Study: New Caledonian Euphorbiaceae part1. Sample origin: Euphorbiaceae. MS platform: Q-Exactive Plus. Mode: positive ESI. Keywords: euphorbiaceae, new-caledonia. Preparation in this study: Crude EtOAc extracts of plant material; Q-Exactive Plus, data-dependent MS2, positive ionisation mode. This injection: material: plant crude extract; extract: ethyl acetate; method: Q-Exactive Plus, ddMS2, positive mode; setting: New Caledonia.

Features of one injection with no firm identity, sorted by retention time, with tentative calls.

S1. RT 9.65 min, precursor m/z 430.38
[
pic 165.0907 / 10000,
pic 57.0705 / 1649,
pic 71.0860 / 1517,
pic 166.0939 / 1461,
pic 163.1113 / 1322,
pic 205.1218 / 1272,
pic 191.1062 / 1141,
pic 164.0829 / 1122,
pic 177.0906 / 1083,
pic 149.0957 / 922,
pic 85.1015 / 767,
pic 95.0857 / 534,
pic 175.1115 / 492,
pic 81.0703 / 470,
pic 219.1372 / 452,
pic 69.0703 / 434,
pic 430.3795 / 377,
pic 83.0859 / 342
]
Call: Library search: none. No formula scored well. Low-mass fragments fit 95.0857 C7H11+, 85.1015 C6H13+, 71.0860 C5H11+, 57.0705 C4H9+.

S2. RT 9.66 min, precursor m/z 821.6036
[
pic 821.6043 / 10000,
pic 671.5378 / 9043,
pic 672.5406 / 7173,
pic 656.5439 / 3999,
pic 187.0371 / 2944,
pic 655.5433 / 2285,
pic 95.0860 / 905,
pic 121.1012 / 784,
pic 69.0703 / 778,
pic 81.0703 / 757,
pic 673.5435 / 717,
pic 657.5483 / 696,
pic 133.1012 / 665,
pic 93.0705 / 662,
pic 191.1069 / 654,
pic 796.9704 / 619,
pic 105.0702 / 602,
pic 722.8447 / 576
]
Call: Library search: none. No formula scored well. Low-mass fragments fit 105.0702 C8H9+, 95.0860 C7H11+, 93.0705 C7H9+, 81.0703 C6H9+, 69.0703 C5H9+.

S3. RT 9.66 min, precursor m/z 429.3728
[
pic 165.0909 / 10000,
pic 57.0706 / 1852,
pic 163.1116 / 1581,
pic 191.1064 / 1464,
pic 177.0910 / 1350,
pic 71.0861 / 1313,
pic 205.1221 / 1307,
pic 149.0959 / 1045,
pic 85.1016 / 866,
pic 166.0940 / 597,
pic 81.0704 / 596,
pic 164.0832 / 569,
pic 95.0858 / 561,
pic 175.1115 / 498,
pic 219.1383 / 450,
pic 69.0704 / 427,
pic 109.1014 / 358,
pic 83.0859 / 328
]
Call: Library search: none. No formula scored well. Low-mass fragments fit 163.1116 C11H15O+, 149.0959 C10H13O+, 95.0858 C7H11+, 85.1016 C6H13+, 81.0704 C6H9+, 71.0861 C5H11+.

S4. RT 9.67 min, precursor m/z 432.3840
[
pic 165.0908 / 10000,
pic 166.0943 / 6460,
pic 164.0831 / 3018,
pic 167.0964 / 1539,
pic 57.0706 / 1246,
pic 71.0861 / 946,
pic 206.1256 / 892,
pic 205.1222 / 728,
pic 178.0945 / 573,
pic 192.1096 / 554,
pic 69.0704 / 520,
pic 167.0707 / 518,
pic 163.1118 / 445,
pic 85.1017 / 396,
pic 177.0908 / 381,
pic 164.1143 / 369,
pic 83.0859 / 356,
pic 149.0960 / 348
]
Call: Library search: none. No formula scored well. Low-mass fragments fit 167.0707 C9H11O3+, 71.0861 C5H11+, 69.0704 C5H9+.

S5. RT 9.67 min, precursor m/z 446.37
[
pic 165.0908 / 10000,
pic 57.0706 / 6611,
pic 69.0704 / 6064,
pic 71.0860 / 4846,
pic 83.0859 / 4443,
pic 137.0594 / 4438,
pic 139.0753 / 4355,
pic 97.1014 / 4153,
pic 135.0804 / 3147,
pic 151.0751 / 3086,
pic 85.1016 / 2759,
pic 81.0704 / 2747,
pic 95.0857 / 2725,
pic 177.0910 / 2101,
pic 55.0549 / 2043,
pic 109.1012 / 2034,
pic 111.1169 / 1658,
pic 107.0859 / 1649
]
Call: Tentative composition C29H49O3+. What was isolated is the M+1 isotope of that ion. Confidence 0.75.

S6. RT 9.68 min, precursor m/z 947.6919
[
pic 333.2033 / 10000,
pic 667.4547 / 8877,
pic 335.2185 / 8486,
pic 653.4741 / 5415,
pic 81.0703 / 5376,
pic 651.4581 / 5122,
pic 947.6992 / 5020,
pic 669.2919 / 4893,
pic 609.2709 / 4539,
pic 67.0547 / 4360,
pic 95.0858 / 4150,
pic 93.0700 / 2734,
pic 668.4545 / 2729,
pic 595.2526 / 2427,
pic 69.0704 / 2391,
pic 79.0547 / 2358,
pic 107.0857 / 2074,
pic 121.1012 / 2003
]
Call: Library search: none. No formula scored well. Low-mass fragments fit 107.0857 C8H11+, 95.0858 C7H11+, 93.0700 C7H9+, 81.0703 C6H9+, 79.0547 C6H7+, 69.0704 C5H9+, 67.0547 C5H7+.

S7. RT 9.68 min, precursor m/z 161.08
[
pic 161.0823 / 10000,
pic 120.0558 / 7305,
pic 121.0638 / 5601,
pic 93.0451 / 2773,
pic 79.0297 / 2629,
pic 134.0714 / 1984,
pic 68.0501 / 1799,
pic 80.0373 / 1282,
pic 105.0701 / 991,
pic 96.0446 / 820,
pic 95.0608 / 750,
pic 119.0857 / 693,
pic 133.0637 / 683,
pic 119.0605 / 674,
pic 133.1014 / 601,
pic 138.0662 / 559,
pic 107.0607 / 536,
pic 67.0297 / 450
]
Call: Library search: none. No formula scored well. Low-mass fragments fit 107.0607 C6H7N2+, 96.0446 C5H6NO+, 95.0608 C5H7N2+, 93.0451 C5H5N2+, 79.0297 C4H3N2+, 68.0501 C4H6N+, 67.0297 C3H3N2+.

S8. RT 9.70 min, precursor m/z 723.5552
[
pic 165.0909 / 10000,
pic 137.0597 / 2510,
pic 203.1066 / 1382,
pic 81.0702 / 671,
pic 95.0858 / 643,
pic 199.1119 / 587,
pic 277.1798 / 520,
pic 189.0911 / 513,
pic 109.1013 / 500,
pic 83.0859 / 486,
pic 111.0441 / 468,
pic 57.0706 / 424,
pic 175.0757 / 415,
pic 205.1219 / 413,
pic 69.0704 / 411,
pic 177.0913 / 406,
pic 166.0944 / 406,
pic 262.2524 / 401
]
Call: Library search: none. No formula scored well. Low-mass fragments fit 95.0858 C7H11+, 81.0702 C6H9+.

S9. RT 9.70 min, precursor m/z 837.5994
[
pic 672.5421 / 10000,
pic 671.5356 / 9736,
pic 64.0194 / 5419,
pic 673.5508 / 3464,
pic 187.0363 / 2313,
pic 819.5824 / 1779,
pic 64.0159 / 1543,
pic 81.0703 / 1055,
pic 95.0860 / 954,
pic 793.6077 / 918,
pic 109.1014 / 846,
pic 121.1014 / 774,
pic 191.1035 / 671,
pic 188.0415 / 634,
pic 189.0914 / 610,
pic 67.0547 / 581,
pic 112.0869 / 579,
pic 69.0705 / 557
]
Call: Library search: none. No formula scored well. Low-mass fragments fit 112.0869 C5H10N3+, 109.1014 C8H13+, 95.0860 C7H11+, 81.0703 C6H9+, 67.0547 C5H7+.

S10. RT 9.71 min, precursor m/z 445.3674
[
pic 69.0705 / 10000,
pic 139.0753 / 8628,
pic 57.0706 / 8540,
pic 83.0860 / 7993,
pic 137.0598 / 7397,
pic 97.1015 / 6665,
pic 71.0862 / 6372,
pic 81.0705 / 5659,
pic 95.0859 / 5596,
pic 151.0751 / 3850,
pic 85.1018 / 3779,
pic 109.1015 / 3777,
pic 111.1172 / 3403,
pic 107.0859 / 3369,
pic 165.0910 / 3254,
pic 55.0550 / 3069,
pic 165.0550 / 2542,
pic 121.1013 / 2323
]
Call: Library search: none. No formula scored well. Low-mass fragments fit 111.1172 C8H15+, 109.1015 C8H13+, 107.0859 C8H11+, 97.1015 C7H13+, 95.0859 C7H11+, 85.1018 C6H13+, 83.0860 C6H11+, 81.0705 C6H9+.

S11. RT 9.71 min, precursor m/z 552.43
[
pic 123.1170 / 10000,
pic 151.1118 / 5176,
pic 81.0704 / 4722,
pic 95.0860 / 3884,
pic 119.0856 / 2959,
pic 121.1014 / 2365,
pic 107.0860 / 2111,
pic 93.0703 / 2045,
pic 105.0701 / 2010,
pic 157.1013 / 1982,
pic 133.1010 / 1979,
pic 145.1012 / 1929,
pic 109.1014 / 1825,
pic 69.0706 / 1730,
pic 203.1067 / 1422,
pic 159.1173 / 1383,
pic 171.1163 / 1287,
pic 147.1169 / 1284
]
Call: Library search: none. No formula scored well. Low-mass fragments fit 159.1173 C12H15+, 157.1013 C12H13+, 151.1118 C10H15O+, 147.1169 C11H15+, 145.1012 C11H13+, 123.1170 C9H15+, 119.0856 C9H11+, 109.1014 C8H13+, 107.0860 C8H11+, 105.0701 C8H9+, 95.0860 C7H11+, 93.0703 C7H9+, 81.0704 C6H9+.

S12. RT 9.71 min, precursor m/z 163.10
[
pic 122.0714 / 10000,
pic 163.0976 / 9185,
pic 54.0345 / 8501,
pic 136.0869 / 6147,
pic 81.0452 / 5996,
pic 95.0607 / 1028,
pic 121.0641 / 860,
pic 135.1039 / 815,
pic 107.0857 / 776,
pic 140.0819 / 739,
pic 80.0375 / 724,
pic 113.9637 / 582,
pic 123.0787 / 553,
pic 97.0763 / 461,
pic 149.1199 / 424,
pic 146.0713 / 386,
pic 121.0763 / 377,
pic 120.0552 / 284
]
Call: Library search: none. No formula scored well. Low-mass fragments fit 107.0857 C8H11+, 95.0607 C5H7N2+, 81.0452 C4H5N2+.

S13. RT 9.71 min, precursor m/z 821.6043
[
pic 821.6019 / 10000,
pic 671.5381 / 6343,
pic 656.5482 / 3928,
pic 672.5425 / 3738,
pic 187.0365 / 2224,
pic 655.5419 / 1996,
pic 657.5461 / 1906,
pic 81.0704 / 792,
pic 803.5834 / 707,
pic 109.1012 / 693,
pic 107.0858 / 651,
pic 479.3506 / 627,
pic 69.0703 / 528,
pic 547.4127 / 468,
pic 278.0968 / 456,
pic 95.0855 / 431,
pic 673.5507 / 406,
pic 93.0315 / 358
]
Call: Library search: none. No formula scored well. Low-mass fragments fit 109.1012 C8H13+, 107.0858 C8H11+, 95.0855 C7H11+, 81.0704 C6H9+, 69.0703 C5H9+.

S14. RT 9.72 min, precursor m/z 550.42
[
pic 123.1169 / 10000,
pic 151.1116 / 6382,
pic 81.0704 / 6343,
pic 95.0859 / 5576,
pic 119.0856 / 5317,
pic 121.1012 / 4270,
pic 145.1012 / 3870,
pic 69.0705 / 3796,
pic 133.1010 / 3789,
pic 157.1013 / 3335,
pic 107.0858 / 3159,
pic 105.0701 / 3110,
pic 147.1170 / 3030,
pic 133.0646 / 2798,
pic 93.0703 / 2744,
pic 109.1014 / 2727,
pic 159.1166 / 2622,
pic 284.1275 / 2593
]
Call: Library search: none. No formula scored well. Low-mass fragments fit 159.1166 C12H15+, 157.1013 C12H13+, 151.1116 C10H15O+, 147.1170 C11H15+, 145.1012 C11H13+, 133.0646 C9H9O+, 123.1169 C9H15+, 119.0856 C9H11+, 109.1014 C8H13+, 107.0858 C8H11+, 105.0701 C8H9+, 95.0859 C7H11+, 93.0703 C7H9+, 81.0704 C6H9+.

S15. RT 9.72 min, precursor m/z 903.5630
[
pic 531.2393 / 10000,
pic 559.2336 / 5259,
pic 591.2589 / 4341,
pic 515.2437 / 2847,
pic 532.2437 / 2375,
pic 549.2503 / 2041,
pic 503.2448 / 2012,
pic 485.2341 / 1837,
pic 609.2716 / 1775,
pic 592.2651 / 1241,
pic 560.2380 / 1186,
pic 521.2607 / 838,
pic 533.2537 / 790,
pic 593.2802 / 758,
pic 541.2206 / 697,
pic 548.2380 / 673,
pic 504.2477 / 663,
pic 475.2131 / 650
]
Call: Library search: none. No formula scored well.

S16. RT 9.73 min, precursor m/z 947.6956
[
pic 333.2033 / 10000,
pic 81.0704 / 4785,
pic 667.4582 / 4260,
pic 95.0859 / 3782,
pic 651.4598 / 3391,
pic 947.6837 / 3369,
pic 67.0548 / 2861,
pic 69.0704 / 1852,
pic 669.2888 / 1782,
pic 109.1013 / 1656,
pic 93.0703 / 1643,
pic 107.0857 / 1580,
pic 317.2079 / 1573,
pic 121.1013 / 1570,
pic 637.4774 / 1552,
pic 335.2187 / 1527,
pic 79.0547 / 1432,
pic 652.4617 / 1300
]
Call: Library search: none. No formula scored well. Low-mass fragments fit 109.1013 C8H13+, 107.0857 C8H11+, 95.0859 C7H11+, 93.0703 C7H9+, 81.0704 C6H9+, 79.0547 C6H7+, 69.0704 C5H9+, 67.0548 C5H7+.

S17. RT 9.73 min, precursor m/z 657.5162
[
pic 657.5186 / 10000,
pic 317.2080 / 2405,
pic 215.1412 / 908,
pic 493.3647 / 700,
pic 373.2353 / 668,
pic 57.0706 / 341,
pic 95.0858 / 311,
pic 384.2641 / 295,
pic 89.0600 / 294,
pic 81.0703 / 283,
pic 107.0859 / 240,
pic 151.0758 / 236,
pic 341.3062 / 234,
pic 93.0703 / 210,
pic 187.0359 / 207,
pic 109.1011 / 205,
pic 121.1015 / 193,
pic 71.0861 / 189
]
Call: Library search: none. No formula scored well. Low-mass fragments fit 151.0758 C9H11O2+, 109.1011 C8H13+, 107.0859 C8H11+, 95.0858 C7H11+, 93.0703 C7H9+, 89.0600 C4H9O2+, 81.0703 C6H9+, 71.0861 C5H11+.

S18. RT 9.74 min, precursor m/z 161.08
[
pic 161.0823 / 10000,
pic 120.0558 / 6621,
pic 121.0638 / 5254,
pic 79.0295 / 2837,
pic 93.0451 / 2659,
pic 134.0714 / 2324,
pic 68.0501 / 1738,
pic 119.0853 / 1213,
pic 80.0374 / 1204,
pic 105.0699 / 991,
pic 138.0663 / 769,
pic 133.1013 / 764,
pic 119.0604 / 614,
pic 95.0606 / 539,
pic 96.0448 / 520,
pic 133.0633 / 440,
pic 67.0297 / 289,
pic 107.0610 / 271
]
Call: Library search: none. No formula scored well. Low-mass fragments fit 96.0448 C5H6NO+, 95.0606 C5H7N2+, 93.0451 C5H5N2+, 79.0295 C4H3N2+, 68.0501 C4H6N+.

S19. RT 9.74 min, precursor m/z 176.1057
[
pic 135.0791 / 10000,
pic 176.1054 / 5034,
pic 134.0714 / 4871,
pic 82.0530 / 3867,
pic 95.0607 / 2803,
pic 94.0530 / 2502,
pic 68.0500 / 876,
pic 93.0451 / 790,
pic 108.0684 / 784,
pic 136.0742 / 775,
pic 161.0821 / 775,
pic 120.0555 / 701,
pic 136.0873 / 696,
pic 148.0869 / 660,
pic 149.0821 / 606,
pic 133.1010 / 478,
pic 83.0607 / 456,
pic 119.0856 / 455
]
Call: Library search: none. No formula scored well. Low-mass fragments fit 161.0821 C8H9N4+, 149.0821 C7H9N4+, 148.0869 C8H10N3+, 136.0873 C7H10N3+, 134.0714 C7H8N3+, 120.0555 C6H6N3+, 68.0500 C4H6N+.

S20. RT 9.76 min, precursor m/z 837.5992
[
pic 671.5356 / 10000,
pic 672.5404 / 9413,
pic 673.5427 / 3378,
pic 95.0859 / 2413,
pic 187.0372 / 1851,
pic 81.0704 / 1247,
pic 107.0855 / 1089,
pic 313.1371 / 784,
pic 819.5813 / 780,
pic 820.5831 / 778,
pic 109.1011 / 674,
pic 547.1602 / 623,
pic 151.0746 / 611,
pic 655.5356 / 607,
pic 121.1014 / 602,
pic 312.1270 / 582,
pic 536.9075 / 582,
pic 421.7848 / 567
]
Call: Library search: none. No formula scored well. Low-mass fragments fit 109.1011 C8H13+, 107.0855 C8H11+, 95.0859 C7H11+, 81.0704 C6H9+.

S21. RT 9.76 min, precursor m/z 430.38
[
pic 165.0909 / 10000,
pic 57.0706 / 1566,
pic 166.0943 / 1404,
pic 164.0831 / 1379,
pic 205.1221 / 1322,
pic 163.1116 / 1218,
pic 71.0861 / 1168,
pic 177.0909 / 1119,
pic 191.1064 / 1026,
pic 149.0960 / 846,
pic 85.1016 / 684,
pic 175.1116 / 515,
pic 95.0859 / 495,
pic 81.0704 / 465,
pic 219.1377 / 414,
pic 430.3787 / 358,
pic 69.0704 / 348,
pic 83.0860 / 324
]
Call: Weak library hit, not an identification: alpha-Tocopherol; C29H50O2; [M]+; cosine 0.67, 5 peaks. No formula scored well. Low-mass fragments fit 163.1116 C11H15O+, 149.0960 C10H13O+, 85.1016 C6H13+, 71.0861 C5H11+.

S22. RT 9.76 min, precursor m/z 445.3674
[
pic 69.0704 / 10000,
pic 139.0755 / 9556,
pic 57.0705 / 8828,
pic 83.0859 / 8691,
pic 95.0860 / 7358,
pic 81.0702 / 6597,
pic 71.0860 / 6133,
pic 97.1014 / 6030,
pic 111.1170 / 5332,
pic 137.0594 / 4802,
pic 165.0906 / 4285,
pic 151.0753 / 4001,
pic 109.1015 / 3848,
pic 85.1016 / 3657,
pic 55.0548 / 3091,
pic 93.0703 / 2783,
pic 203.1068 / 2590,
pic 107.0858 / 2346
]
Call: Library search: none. No formula scored well. Low-mass fragments fit 111.1170 C8H15+, 109.1015 C8H13+, 107.0858 C8H11+, 97.1014 C7H13+, 95.0860 C7H11+, 93.0703 C7H9+, 85.1016 C6H13+, 83.0859 C6H11+, 81.0702 C6H9+, 71.0860 C5H11+, 69.0704 C5H9+, 55.0548 C4H7+.

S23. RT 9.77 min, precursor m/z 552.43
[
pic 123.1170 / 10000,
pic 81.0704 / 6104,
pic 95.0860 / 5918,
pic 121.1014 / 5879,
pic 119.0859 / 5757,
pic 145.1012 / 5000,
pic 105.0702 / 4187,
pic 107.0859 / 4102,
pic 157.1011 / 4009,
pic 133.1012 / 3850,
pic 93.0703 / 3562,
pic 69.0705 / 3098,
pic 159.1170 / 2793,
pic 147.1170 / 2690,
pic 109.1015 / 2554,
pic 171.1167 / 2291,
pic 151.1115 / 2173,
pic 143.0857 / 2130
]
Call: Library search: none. No formula scored well. Low-mass fragments fit 171.1167 C13H15+, 159.1170 C12H15+, 157.1011 C12H13+, 151.1115 C10H15O+, 147.1170 C11H15+, 145.1012 C11H13+, 143.0857 C11H11+, 123.1170 C9H15+, 119.0859 C9H11+, 109.1015 C8H13+, 107.0859 C8H11+, 105.0702 C8H9+, 95.0860 C7H11+, 93.0703 C7H9+, 81.0704 C6H9+, 69.0705 C5H9+.

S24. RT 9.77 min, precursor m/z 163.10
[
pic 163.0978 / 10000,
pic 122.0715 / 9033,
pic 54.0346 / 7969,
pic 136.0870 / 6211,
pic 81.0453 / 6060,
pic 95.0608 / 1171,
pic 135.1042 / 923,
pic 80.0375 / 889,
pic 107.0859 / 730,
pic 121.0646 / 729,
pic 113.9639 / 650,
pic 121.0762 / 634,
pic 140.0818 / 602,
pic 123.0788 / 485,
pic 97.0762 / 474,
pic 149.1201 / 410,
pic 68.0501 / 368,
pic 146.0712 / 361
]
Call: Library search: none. No formula scored well. Low-mass fragments fit 122.0715 C6H8N3+, 121.0646 C8H9O+, 107.0859 C8H11+, 95.0608 C5H7N2+, 81.0453 C4H5N2+.

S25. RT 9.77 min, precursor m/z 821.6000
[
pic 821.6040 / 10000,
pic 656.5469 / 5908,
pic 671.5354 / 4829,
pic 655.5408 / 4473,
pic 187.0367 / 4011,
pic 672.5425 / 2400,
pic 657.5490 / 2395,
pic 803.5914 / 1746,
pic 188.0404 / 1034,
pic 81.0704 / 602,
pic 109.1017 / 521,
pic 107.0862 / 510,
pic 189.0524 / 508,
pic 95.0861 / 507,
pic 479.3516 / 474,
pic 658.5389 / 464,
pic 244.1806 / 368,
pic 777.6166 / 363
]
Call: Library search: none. No formula scored well. Low-mass fragments fit 109.1017 C8H13+, 107.0862 C8H11+, 95.0861 C7H11+, 81.0704 C6H9+.
